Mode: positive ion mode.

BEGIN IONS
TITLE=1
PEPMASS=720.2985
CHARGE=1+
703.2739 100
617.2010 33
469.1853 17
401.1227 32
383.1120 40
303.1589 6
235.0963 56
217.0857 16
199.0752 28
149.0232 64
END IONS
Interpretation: Tentative composition C39H46NO12+. (p = 0.69). RT 1162 s.
Peak assignments: m/z 703.2739 C39H43O12+ | m/z 617.2010 C34H33O11+ | m/z 469.1853 C26H29O8+ | m/z 401.1227 C21H21O8+ | m/z 383.1120 C21H19O7+ | m/z 303.1589 C18H23O4+ | m/z 235.0963 C13H15O4+ | m/z 217.0857 C13H13O3+ | m/z 199.0752 C13H11O2+ | m/z 149.0232 C8H5O3+

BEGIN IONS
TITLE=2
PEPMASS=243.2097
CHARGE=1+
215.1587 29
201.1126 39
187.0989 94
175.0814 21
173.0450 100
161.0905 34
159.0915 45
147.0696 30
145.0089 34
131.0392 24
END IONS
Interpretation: Ion formula C18H27+; adduct and structure open. A better scan would help confirm this. Much of the strong signal is not assigned to this ion. RT 1166 s.

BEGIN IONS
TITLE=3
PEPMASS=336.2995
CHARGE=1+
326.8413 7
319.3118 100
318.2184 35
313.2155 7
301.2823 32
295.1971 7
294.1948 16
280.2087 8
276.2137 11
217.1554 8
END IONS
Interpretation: Tentative composition C20H38N3O+. A better scan would help confirm this. Much of the strong signal is not assigned to this ion. RT 1167 s.

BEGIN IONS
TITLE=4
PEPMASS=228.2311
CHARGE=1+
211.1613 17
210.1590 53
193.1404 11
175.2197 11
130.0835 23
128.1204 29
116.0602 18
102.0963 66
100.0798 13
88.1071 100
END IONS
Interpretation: Tentative composition C14H30NO+. A better scan would help confirm this. Much of the strong signal is not assigned to this ion. RT 1168 s.

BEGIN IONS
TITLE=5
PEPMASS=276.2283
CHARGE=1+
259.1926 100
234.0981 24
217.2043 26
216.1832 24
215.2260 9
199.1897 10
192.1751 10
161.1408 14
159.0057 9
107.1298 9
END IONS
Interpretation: Ion formula C16H31NNaO+; adduct and structure open. This ion alone may not settle the call. RT 1177 s.

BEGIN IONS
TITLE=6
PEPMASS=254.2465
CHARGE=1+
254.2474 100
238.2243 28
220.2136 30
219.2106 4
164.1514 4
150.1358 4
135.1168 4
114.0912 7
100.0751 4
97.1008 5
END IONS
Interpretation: Tentative composition C16H32NO+. This ion alone may not settle the call. RT 1177 s.

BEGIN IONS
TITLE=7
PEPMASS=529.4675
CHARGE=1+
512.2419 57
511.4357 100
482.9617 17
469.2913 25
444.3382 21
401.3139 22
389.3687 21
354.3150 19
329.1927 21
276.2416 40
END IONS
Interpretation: Tentative composition C32H62N2NaO2+. This ion alone may not settle the call. RT 1185 s.

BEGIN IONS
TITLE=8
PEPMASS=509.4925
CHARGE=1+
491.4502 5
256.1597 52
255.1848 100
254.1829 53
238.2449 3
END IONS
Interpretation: Tentative composition C32H63N2O2+. What was isolated is the M+2 isotope of that ion. RT 1187 s.

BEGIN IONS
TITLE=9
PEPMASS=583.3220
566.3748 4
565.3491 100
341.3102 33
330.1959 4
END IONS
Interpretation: Tentative composition C27H52O11P+. A better scan would help confirm this. Much of the strong signal is not assigned to this ion. RT 1197 s.

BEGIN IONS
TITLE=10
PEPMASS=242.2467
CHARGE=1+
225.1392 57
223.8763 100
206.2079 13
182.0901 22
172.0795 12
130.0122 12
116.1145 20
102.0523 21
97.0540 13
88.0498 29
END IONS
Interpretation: Tentative composition C15H32NO+. A better scan would help confirm this. Much of the strong signal is not assigned to this ion. RT 1201 s.

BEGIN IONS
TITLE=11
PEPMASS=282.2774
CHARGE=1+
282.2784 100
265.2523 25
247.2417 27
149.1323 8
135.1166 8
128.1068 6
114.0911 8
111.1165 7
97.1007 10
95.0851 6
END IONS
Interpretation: A weak lead: FA 18:1 amide, C18H35NO, [M+H]+. (p = 0.61). RT 1201 s.
Peak assignments: m/z 282.2784 C18H36NO+ precursor | m/z 265.2523 C18H33O+ | m/z 247.2417 C18H31+ | m/z 149.1323 C11H17+ | m/z 135.1166 C10H15+ | m/z 128.1068 C7H14NO+ | m/z 114.0911 C6H12NO+ | m/z 111.1165 C8H15+ | m/z 97.1007 C7H13+ | m/z 95.0851 C7H11+

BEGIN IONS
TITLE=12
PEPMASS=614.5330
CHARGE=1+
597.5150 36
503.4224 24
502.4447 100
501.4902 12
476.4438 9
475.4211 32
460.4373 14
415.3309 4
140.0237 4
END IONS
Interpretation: Reads as inorganic or metal-containing ion. A better scan would help confirm this. (p = 0.78). RT 1205 s.

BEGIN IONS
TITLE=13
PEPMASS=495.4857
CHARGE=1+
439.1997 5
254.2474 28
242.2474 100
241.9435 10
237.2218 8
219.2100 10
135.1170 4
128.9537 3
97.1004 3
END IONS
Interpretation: Tentative composition C31H63N2O2+. (p = 0.80). RT 1207 s.
Structure candidates for C31H62N2O2 [M+H]+, most likely first: N-[(pentadecanoylamino)methyl]pentadecanamide, CCCCCCCCCCCCCCC(=O)NCNC(=O)CCCCCCCCCCCCCC, p=24% | not listed, p=76%
Peak assignments: m/z 254.2474 C16H32NO+ | m/z 242.2474 C15H32NO+ | m/z 237.2218 C16H29O+ | m/z 219.2100 C16H27+

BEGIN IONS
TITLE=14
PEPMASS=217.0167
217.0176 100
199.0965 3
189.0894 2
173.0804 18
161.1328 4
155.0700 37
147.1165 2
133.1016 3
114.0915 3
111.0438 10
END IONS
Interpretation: Low-mass fragments fit 111.0438 C6H7O2+. RT 1210 s.

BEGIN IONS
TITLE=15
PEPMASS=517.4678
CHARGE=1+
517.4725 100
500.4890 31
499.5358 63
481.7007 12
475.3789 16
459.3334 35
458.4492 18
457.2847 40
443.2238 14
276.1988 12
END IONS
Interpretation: Tentative composition C31H62N2NaO2+. This ion alone may not settle the call. Much of the strong signal is not assigned to this ion. RT 1221 s.

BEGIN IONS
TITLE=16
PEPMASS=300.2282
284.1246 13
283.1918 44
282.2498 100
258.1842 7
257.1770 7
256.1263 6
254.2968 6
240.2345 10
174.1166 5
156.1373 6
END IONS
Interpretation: Ion formula C18H31NNaO+; adduct and structure open. This ion alone may not settle the call. RT 1230 s.

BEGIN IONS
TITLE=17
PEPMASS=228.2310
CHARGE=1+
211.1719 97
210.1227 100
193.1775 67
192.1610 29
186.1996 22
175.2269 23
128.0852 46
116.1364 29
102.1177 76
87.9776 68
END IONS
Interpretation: Tentative composition C14H30NO+. Much of the strong signal is not assigned to this ion. RT 1234 s.

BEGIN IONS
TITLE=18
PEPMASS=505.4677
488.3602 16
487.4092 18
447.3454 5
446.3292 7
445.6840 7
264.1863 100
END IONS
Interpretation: Tentative composition C30H62N2NaO2+. This ion alone may not settle the call. RT 1236 s.

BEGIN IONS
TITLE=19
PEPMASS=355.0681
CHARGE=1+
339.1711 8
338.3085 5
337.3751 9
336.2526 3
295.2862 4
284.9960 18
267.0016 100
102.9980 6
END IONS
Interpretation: Reads as siloxane background ion. A better scan would help confirm this. (p = 0.93). RT 1237 s.

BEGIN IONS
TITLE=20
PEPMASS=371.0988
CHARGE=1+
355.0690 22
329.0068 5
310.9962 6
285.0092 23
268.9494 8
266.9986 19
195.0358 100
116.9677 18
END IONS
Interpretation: Reads as siloxane background ion. (p = 0.95). RT 1239 s.

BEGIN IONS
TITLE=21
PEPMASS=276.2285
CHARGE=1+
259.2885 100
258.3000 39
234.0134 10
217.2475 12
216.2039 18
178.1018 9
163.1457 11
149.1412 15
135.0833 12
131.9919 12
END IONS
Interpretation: Ion formula C16H31NNaO+; adduct and structure open. This ion alone may not settle the call. Much of the strong signal is not assigned to this ion. RT 1242 s.

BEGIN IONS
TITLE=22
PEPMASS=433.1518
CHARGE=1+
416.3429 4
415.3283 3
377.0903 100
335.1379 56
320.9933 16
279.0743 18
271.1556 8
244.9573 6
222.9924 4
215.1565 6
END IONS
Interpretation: Losses from the precursor: C4H8 to 377.0903. Formula candidates: C20H25N4O5S+ 0.48. RT 1243 s.

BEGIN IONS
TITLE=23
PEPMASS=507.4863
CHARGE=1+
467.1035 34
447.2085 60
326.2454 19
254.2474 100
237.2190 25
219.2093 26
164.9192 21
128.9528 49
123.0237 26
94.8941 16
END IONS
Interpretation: Tentative composition C32H63N2O2+. A better scan would help confirm this. RT 1244 s.

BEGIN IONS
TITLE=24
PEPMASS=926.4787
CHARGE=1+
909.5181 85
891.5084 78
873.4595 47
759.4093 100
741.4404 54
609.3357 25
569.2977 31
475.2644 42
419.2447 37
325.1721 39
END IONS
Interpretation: Tentative composition C57H68NO10+. (p = 0.56). RT 1250 s.
Peak assignments: m/z 873.4595 C57H63NO7+• | m/z 759.4093 C45H59O10+ | m/z 609.3357 C43H45O3+ | m/z 569.2977 C32H43NO8+• | m/z 419.2447 C27H33NO3+•

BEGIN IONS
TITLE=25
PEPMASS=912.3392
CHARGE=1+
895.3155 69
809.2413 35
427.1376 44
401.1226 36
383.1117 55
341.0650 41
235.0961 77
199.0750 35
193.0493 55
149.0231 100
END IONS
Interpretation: C49H54NO16+; most likely C49H50O16 as [M+NH4]+. No structure assigned. (p = 0.86). RT 1251 s.
Peak assignments: m/z 895.3155 C49H51O16+ | m/z 809.2413 C44H41O15+ | m/z 427.1376 C23H23O8+ | m/z 401.1226 C21H21O8+ | m/z 383.1117 C21H19O7+ | m/z 341.0650 C18H13O7+ | m/z 235.0961 C13H15O4+ | m/z 199.0750 C13H11O2+ | m/z 193.0493 C10H9O4+ | m/z 149.0231 C8H5O3+

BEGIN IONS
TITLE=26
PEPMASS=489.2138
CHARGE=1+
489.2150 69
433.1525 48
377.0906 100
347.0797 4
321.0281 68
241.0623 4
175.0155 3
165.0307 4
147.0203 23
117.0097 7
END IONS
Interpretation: Losses from the precursor: C4H8 to 433.1525. Formula candidates: C28H35NaO4P+ 0.17. RT 1252 s.

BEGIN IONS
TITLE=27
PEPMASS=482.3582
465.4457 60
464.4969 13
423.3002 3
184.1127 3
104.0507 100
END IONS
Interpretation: Ion formula C24H53NO6P+; adduct and structure open. A better scan would help confirm this. RT 1259 s.

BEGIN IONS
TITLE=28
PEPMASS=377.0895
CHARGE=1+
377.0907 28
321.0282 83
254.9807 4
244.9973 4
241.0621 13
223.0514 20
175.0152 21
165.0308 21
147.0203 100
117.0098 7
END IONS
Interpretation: Reads as metal adduct ion. (p = 0.66). RT 1264 s.

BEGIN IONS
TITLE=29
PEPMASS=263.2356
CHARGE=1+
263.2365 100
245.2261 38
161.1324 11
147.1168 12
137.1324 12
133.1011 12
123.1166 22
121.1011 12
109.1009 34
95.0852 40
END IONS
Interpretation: Ion formula C18H31O+; adduct and structure open. Class: Fatty Acyls. (p = 1.00). RT 1271 s.
Peak assignments: m/z 263.2365 C18H31O+ precursor | m/z 245.2261 C18H29+ | m/z 161.1324 C12H17+ | m/z 147.1168 C11H15+ | m/z 137.1324 C10H17+ | m/z 133.1011 C10H13+ | m/z 123.1166 C9H15+ | m/z 121.1011 C9H13+ | m/z 109.1009 C8H13+ | m/z 95.0852 C7H11+

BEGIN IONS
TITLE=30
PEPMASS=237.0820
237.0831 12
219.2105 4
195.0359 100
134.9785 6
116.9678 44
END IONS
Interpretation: Probably not a sample metabolite as such: calcium adduct ion, CaC8H21O3S+. (p = 0.93). RT 1277 s.

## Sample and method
Sample origin: Homo sapiens
Acquired on: LTQ Orbitrap Velos
Preparation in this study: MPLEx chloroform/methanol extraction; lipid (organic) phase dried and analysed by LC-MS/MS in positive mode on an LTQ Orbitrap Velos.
Sample metadata: treatment: MERS-CoV expressing RFP infection; material: Calu-3 2B4 cells; time: 7 hours; method: lipidomics, positive mode
Data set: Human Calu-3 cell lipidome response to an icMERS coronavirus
